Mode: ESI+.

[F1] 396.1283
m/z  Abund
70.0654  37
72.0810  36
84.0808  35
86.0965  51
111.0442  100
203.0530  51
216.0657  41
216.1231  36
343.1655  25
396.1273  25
Tentative composition C16H23NNaO9+. Another ion of the same compound would help confirm this. It comes off at 127 s.
Annotated peaks: m/z 70.0654 C4H8N+; m/z 72.0810 C4H10N+; m/z 84.0808 C5H10N+; m/z 86.0965 C5H12N+; m/z 111.0442 C6H7O2+; m/z 203.0530 C6H12NaO6+ loss of C10H11NO3; m/z 216.0657 C12H10NO3+ loss of C4H13NaO6; m/z 216.1231 C10H18NO4+ loss of C6H5NaO5; m/z 396.1273 precursor

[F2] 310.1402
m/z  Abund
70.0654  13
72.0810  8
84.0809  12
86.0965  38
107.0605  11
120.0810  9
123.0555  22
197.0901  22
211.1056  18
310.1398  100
Losses from the precursor: C8H13NO5 to 107.0605. Small ions: 123.0555 C6H7N2O+, 120.0810 C8H10N+, 107.0605 C6H7N2+, 86.0965 C5H12N+, 84.0809 C5H10N+, 72.0810 C4H10N+, 70.0654 C4H8N+. It comes off at 127 s.

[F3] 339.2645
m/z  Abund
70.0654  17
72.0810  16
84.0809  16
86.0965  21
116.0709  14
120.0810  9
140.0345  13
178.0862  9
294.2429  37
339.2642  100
Tentative composition C19H35N2O3+. It comes off at 129 s.
Annotated peaks: m/z 70.0654 C4H8N+; m/z 72.0810 C4H10N+; m/z 84.0809 C5H10N+; m/z 86.0965 C5H12N+; m/z 116.0709 C5H10NO2+; m/z 120.0810 C8H10N+; m/z 140.0345 C6H6NO3+ loss of C13H29N; m/z 178.0862 C10H12NO2+ loss of C9H23NO; m/z 294.2429 C18H32NO2+ loss of CH3NO; m/z 339.2642 precursor

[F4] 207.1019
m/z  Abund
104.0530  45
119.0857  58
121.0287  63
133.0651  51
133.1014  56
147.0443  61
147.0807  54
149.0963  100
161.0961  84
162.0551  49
Losses from the precursor: CH2O2 to 161.0961, C2H4O2 to 147.0807, C2H2O3 to 133.1014. Small ions: 149.0963 C10H13O+, 133.1014 C10H13+, 119.0857 C9H11+. It comes off at 129 s.

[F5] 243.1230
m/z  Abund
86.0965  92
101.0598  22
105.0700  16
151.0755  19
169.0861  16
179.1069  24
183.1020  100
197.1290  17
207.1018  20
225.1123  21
Losses from the precursor: H2O to 225.1123, 2 H2O to 207.1018, C2H4O2 to 183.1020, CH2O2 + H2O to 179.1069. Small ions: 105.0700 C8H9+, 101.0598 C5H9O2+, 86.0965 C5H12N+. It comes off at 132 s.

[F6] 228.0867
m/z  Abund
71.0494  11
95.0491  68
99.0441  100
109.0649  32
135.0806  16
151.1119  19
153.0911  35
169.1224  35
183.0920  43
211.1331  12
Tentative composition C10H14NO5+. It comes off at 138 s.
Annotated peaks: m/z 71.0494 C4H7O+ loss of C6H7NO4; m/z 95.0491 C6H7O+ loss of C4H7NO4; m/z 99.0441 C5H7O2+ loss of C5H7NO3; m/z 109.0649 C7H9O+ loss of C3H5NO4; m/z 135.0806 C9H11O+ loss of CH3NO4; m/z 153.0911 C9H13O2+ loss of CHNO3

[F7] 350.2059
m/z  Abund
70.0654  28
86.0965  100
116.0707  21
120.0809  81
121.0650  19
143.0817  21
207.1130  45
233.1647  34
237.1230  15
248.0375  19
[M+Na]+ of C16H29N3O4; a weak lead is CCC(C)C(NC(=O)C1CCCN1C(=O)C(N)C(C)C)C(=O)O or something close to it. Another ion of the same compound would help confirm this. It comes off at 140 s.
Annotated peaks: m/z 70.0654 C4H8N+; m/z 86.0965 C5H12N+; m/z 116.0707 C5H10NO2+; m/z 120.0809 C8H10N+; m/z 121.0650 C8H9O+; m/z 143.0817 C6H11N2O2+; m/z 207.1130 C11H15N2O2+ loss of C5H14NNaO2; m/z 233.1647 C14H21N2O+ loss of C2H8NNaO3; m/z 237.1230 C12H17N2O3+ loss of C4H12NNaO

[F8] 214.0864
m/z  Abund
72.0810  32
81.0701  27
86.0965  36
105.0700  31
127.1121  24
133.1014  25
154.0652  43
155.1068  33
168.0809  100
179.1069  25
Tentative composition C13H12NO2+. It comes off at 141 s.

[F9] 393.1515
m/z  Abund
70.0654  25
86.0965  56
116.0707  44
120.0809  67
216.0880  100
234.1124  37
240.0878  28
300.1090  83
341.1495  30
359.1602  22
Tentative composition C16H21N6O6+. It comes off at 142 s.
Annotated peaks: m/z 70.0654 C4H8N+; m/z 86.0965 C5H12N+; m/z 116.0707 C5H10NO2+; m/z 120.0809 C8H10N+; m/z 216.0880 C10H10N5O+ loss of C6H11NO5; m/z 234.1124 C13H16NO3+ loss of C3H5N5O3; m/z 300.1090 C14H14N5O3+ loss of C2H7NO3
Candidates for C16H20N6O6 [M+H]+, with the chance of each: COC(=O)NC(C(=O)OC)C(O)Cc1c(C)nc2n(C)c3nc[nH]c3c(=O)n12 (0.52); not listed (0.48)

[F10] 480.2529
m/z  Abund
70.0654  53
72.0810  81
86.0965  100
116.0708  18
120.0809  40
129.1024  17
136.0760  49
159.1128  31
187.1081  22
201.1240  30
Small ions: 159.1128 C7H15N2O2+, 136.0760 C8H10NO+, 129.1024 C6H13N2O+, 120.0809 C8H10N+, 116.0708 C5H10NO2+, 86.0965 C5H12N+, 72.0810 C4H10N+, 70.0654 C4H8N+. Tentative formulas, best first: C24H38N3O5S+ 0.44. It comes off at 147 s.

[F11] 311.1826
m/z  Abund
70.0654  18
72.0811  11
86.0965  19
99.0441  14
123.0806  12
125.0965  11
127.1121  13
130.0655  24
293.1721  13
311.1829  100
Losses from the precursor: H2O to 293.1721. Small ions: 130.0655 C9H8N+, 127.1121 C8H15O+, 125.0965 C8H13O+, 99.0441 C5H7O2+, 86.0965 C5H12N+, 72.0811 C4H10N+, 70.0654 C4H8N+. It comes off at 151 s.

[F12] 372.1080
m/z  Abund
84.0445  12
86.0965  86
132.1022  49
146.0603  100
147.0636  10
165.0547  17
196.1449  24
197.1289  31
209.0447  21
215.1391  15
Small ions: 132.1022 C6H14NO2+, 86.0965 C5H12N+, 84.0445 C4H6NO+. It comes off at 152 s.

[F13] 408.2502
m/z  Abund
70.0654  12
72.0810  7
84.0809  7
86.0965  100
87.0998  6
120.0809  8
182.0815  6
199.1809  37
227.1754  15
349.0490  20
[M+H]+ of C21H33N3O5; a weak lead is Leu-Ile-Tyr, CCC(C)C(NC(=O)C(N)CC(C)C)C(=O)NC(Cc1ccc(O)cc1)C(=O)O or something close to it. It comes off at 154 s.
Annotated peaks: m/z 70.0654 C4H8N+; m/z 72.0810 C4H10N+; m/z 84.0809 C5H10N+; m/z 86.0965 C5H12N+; m/z 120.0809 C8H10N+; m/z 182.0815 C9H12NO3+; m/z 199.1809 C11H23N2O+; m/z 227.1754 C12H23N2O2+ loss of C9H11NO3
Candidates for C21H33N3O5 [M+H]+, with the chance of each: Leu-Ile-Tyr, CCC(C)C(NC(=O)C(N)CC(C)C)C(=O)NC(Cc1ccc(O)cc1)C(=O)O (0.05); Leu-Leu-Tyr, CC(C)CC(N)C(=O)NC(CC(C)C)C(=O)NC(Cc1ccc(O)cc1)C(=O)O (0.05); Ile-Ile-Tyr, CCC(C)C(N)C(=O)NC(C(=O)NC(Cc1ccc(O)cc1)C(=O)O)C(C)CC (0.03); Ile-Leu-Tyr, CCC(C)C(N)C(=O)NC(CC(C)C)C(=O)NC(Cc1ccc(O)cc1)C(=O)O (0.03); not listed (0.84)

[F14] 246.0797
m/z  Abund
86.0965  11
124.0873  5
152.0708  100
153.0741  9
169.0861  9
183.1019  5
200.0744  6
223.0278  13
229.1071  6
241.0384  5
Tentative formulas, best first: C10H16NO4S+ 0.76. Top candidate: [M+H]+ of C10H15NO4S. Under C10H16NO4S+: fragment formulas: 200.0744 C9H14NO2S+, 183.1019 C10H15O3+, 169.0861 C9H13O3+, 152.0708 C8H10NO2+, 86.0965 C5H12N+. It comes off at 159 s.

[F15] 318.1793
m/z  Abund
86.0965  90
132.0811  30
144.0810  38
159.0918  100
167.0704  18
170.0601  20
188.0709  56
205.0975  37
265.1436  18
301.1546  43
Small ions: 132.0811 C9H10N+, 86.0965 C5H12N+. It comes off at 161 s.

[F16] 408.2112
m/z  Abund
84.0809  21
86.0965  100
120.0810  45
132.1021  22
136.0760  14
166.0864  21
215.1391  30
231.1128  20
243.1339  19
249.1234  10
[M+H]+ of C20H29N3O6; a weak lead is Glu-Ile-Phe, CCC(C)C(NC(=O)C(N)CCC(=O)O)C(=O)NC(Cc1ccccc1)C(=O)O or something close to it. It comes off at 165 s.
Annotated peaks: m/z 84.0809 C5H10N+; m/z 86.0965 C5H12N+; m/z 120.0810 C8H10N+; m/z 132.1021 C6H14NO2+; m/z 136.0760 C8H10NO+; m/z 166.0864 C9H12NO2+; m/z 215.1391 C10H19N2O3+ loss of C10H11NO3; m/z 231.1128 C13H15N2O2+ loss of C7H15NO4; m/z 243.1339 C11H19N2O4+ loss of C9H11NO2; m/z 249.1234 C13H17N2O3+ loss of C7H13NO3
Candidates for C20H29N3O6 [M+H]+, with the chance of each: Glu-Phe-Ile, CCC(C)C(NC(=O)C(Cc1ccccc1)NC(=O)C(N)CCC(=O)O)C(=O)O (0.10); Glu-Ile-Phe, CCC(C)C(NC(=O)C(N)CCC(=O)O)C(=O)NC(Cc1ccccc1)C(=O)O (0.07); not listed (0.83)

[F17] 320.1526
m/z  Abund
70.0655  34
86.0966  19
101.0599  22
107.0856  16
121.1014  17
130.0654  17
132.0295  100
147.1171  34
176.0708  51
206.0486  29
Likely formula C14H25NO5S ([M+H]+, ion C14H26NO5S+). A better scan would help confirm this. It comes off at 166 s.
Annotated peaks: m/z 70.0655 C4H8N+; m/z 86.0966 C5H12N+; m/z 101.0599 C5H9O2+; m/z 107.0856 C8H11+; m/z 121.1014 C9H13+ loss of C5H13NO5S; m/z 130.0654 C9H8N+ loss of C5H18O5S; m/z 132.0295 C4H6NO4+ loss of C10H20OS; m/z 147.1171 C11H15+ loss of C3H11NO5S; m/z 176.0708 C10H10NO2+ loss of C4H16O3S; m/z 206.0486 C7H12NO4S+ loss of C7H14O
Candidates for C14H25NO5S [M+H]+, with the chance of each: CCCCCC(=O)CC(NC(CCSC)C(=O)O)C(=O)O (in silico) (0.14); not listed (0.86)

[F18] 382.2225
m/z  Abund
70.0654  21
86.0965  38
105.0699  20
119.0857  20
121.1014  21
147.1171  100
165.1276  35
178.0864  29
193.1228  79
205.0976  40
Tentative composition C20H32NO6+. It comes off at 167 s.
Annotated peaks: m/z 105.0699 C8H9+; m/z 119.0857 C9H11+; m/z 121.1014 C9H13+; m/z 147.1171 C11H15+; m/z 165.1276 C11H17O+; m/z 178.0864 C10H12NO2+; m/z 193.1228 C12H17O2+ loss of C8H15NO4

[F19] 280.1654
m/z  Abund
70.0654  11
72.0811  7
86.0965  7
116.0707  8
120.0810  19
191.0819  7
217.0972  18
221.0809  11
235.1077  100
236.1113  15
Tentative composition C14H22N3O3+. It comes off at 167 s.
Annotated peaks: m/z 70.0654 C4H8N+; m/z 72.0811 C4H10N+; m/z 86.0965 C5H12N+ loss of C9H10N2O3; m/z 116.0707 C5H10NO2+ loss of C9H12N2O; m/z 120.0810 C8H10N+ loss of C6H12N2O3; m/z 191.0819 C10H11N2O2+ loss of C4H11NO; m/z 217.0972 C12H13N2O2+ loss of C2H9NO; m/z 235.1077 C12H15N2O3+ loss of C2H7N

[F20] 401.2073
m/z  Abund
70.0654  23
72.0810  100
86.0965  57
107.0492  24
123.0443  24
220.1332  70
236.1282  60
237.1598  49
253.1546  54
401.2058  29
Likely formula C22H28N2O5 ([M+H]+, ion C22H29N2O5+). It comes off at 171 s.
Annotated peaks: m/z 70.0654 C4H8N+; m/z 72.0810 C4H10N+; m/z 86.0965 C5H12N+; m/z 107.0492 C7H7O+; m/z 123.0443 C7H7O2+; m/z 220.1332 C13H18NO2+ loss of C9H11NO3; m/z 236.1282 C13H18NO3+ loss of C9H11NO2; m/z 237.1598 C13H21N2O2+ loss of C9H8O3; m/z 253.1546 C13H21N2O3+ loss of C9H8O2; m/z 401.2058 precursor
Candidates for C22H28N2O5 [M+H]+, with the chance of each: O=C(CCc1ccc(O)cc1)NCCCCNC(=O)CCc1ccc(O)c(O)c1 (in silico) (0.22); not listed (0.78)

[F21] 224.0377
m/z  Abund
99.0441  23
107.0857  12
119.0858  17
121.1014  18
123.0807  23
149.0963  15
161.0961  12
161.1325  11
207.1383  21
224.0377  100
Small ions: 99.0441 C5H7O2+. It comes off at 173 s.

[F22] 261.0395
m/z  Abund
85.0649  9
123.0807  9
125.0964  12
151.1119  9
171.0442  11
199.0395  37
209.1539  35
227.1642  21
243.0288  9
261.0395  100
The ion is C13H9O6+. It comes off at 175 s.

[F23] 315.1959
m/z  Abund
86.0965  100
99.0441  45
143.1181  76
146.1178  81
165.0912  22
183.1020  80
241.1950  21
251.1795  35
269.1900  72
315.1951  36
Losses from the precursor: CH2O2 to 269.1900, CH2O2 + H2O to 251.1795, C2H2O3 to 241.1950. Small ions: 143.1181 C7H15N2O+, 99.0441 C5H7O2+, 86.0965 C5H12N+. It comes off at 179 s.

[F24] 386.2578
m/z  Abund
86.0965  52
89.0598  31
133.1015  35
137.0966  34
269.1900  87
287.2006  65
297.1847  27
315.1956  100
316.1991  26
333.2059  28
Small ions: 137.0966 C9H13O+, 133.1015 C10H13+, 89.0598 C4H9O2+, 86.0965 C5H12N+. It comes off at 179 s.

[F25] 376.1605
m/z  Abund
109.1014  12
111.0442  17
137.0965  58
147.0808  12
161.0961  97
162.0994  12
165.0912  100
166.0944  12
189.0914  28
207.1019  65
Likely formula C16H22O9 ([M+NH4]+, ion C16H26NO9+). It comes off at 180 s.
Annotated peaks: m/z 109.1014 C8H13+; m/z 111.0442 C6H7O2+; m/z 137.0965 C9H13O+; m/z 147.0808 C10H11O+; m/z 161.0961 C11H13O+; m/z 165.0912 C10H13O2+; m/z 189.0914 C12H13O2+ loss of C4H13NO7; m/z 207.1019 C12H15O3+ loss of C4H11NO6

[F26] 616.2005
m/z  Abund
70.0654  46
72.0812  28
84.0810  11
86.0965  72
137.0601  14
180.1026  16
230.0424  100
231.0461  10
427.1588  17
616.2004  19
Likely formula C28H35NO13 ([M+Na]+, ion C28H35NNaO13+). Another ion of the same compound would help confirm this. It comes off at 183 s.
Annotated peaks: m/z 70.0654 C4H8N+; m/z 72.0812 C4H10N+; m/z 84.0810 C5H10N+; m/z 86.0965 C5H12N+; m/z 137.0601 C8H9O2+; m/z 180.1026 C10H14NO2+; m/z 230.0424 C10H9NNaO4+; m/z 616.2004 precursor

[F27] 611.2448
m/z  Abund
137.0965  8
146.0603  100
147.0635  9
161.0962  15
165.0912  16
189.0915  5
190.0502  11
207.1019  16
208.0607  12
Likely formula C28H35NO13 ([M+NH4]+, ion C28H39N2O13+). It comes off at 184 s.
Annotated peaks: m/z 137.0965 C9H13O+; m/z 146.0603 C9H8NO+; m/z 161.0962 C11H13O+; m/z 165.0912 C10H13O2+; m/z 189.0915 C12H13O2+; m/z 190.0502 C10H8NO3+; m/z 207.1019 C12H15O3+; m/z 208.0607 C10H10NO4+
Candidates for C28H35NO13 [M+NH4]+, with the chance of each: CC(=CC=CCC(C)C(O)CC(=O)O)C(=O)OCC1OC(OC2(C(=O)O)CC(=O)Nc3ccccc32)C(O)C(O)C1O (0.41); not listed (0.59)

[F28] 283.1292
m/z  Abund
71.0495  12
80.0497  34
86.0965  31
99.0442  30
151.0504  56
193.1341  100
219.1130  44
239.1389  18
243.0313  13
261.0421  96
Tentative composition C13H19N2O5+. The call may need more than this one scan. It comes off at 185 s.
Annotated peaks: m/z 71.0495 C4H7O+; m/z 80.0497 C5H6N+; m/z 86.0965 C5H12N+ loss of C8H7NO5; m/z 99.0442 C5H7O2+ loss of C8H12N2O3; m/z 151.0504 C7H7N2O2+ loss of C6H12O3; m/z 193.1341 C11H17N2O+ loss of C2H2O4; m/z 219.1130 C12H15N2O2+ loss of CH2O2 + H2O; m/z 239.1389 C12H19N2O3+ loss of CO2

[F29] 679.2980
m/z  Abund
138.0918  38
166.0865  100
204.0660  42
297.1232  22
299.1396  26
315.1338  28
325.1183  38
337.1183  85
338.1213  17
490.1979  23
[M+H]+ of C35H42N4O10; a weak lead is Hv-NCC-1, COC(=O)C1C(=O)c2c([nH]c(Cc3[nH]c(C=O)c(C)c3CCO)c2C)C1c1[nH]c(CC2NC(=O)C(C(O)CO)=C2C)c(C)c1CCC(=O)O or something close to it. It comes off at 194 s.
Annotated peaks: m/z 138.0918 C8H12NO+; m/z 166.0865 C9H12NO2+; m/z 204.0660 C11H10NO3+; m/z 297.1232 C17H17N2O3+; m/z 299.1396 C17H19N2O3+; m/z 315.1338 C17H19N2O4+; m/z 325.1183 C18H17N2O4+; m/z 337.1183 C19H17N2O4+; m/z 490.1979 C27H28N3O6+ loss of C8H15NO4
Candidates for C35H42N4O10 [M+H]+, with the chance of each: Hv-NCC-1, COC(=O)C1C(=O)c2c([nH]c(Cc3[nH]c(C=O)c(C)c3CCO)c2C)C1c1[nH]c(CC2NC(=O)C(C(O)CO)=C2C)c(C)c1CCC(=O)O (0.34); COC(=O)CCc1c(C2c3[nH]c(Cc4[nH]c(C=O)c(C)c4CCO)c(C)c3C(=O)C2C(=O)O)[nH]c(CC2NC(=O)C(C(O)CO)=C2C)c1C (in silico) (0.03); not listed (0.63)

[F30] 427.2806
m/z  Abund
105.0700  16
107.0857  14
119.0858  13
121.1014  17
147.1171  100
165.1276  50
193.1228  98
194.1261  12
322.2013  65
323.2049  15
Likely formula C22H35NO6 ([M+NH4]+, ion C22H39N2O6+). It comes off at 199 s.
Annotated peaks: m/z 105.0700 C8H9+; m/z 107.0857 C8H11+; m/z 119.0858 C9H11+; m/z 121.1014 C9H13+; m/z 147.1171 C11H15+; m/z 165.1276 C11H17O+; m/z 193.1228 C12H17O2+; m/z 322.2013 C18H28NO4+ loss of C4H11NO2

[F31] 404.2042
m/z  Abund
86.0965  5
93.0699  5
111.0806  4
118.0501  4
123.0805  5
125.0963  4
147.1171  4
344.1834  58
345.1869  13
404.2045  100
Tentative composition C20H31NNaO6+. It comes off at 199 s.
Annotated peaks: m/z 86.0965 C5H12N+; m/z 93.0699 C7H9+; m/z 111.0806 C7H11O+; m/z 118.0501 C4H8NO3+; m/z 123.0805 C8H11O+; m/z 125.0963 C8H13O+; m/z 147.1171 C11H15+; m/z 344.1834 C18H27NNaO4+ loss of C2H4O2; m/z 404.2045 precursor

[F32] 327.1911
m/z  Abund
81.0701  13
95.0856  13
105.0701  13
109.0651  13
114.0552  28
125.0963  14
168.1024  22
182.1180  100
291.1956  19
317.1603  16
Tentative composition C16H27N2O5+. It comes off at 202 s.
Annotated peaks: m/z 81.0701 C6H9+; m/z 95.0856 C7H11+; m/z 105.0701 C8H9+; m/z 109.0651 C7H9O+; m/z 114.0552 C5H8NO2+; m/z 125.0963 C8H13O+; m/z 168.1024 C9H14NO2+ loss of C7H13NO3; m/z 182.1180 C10H16NO2+ loss of C6H11NO3

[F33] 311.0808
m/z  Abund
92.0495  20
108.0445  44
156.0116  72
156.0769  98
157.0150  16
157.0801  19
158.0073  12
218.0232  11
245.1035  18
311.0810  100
Likely Sulfadimethoxine, COc1cc(NS(=O)(=O)c2ccc(N)cc2)nc(OC)n1 (C12H14N4O4S, [M+H]+). It comes off at 203 s.
Annotated peaks: m/z 92.0495 C6H6N+ (*c1ccc(N)cc1); m/z 108.0445 C6H6NO+; m/z 156.0116 C6H6NO2S+ (*S(=O)(=O)c1ccc(N)cc1); m/z 156.0769 C6H10N3O2+ (*Nc1cc(OC)nc(OC)n1); m/z 218.0232 C6H8N3O4S+ (*S(=O)(=O)Nc1cc(OC)nc(OC)n1); m/z 245.1035 C12H13N4O2+ loss of H2O2S; m/z 311.0810 precursor
Candidates for C12H14N4O4S [M+H]+, with the chance of each: Sulfadimethoxine, COc1cc(NS(=O)(=O)c2ccc(N)cc2)nc(OC)n1 (0.79); sulphamoprine, COc1cc(OC)nc(NS(=O)(=O)c2ccc(N)cc2)n1 (0.09); Sulfadoxine, COc1ncnc(NS(=O)(=O)c2ccc(N)cc2)c1OC (0.05); not listed (0.07)

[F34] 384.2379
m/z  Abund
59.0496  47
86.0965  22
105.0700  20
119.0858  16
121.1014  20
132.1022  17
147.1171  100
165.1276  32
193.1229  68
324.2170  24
Likely formula C20H33NO6 ([M+H]+, ion C20H34NO6+). It comes off at 207 s.
Annotated peaks: m/z 59.0496 C3H7O+; m/z 86.0965 C5H12N+; m/z 105.0700 C8H9+; m/z 119.0858 C9H11+; m/z 121.1014 C9H13+; m/z 132.1022 C6H14NO2+; m/z 147.1171 C11H15+; m/z 165.1276 C11H17O+; m/z 193.1229 C12H17O2+ loss of C8H17NO4; m/z 324.2170 C18H30NO4+ loss of C2H4O2
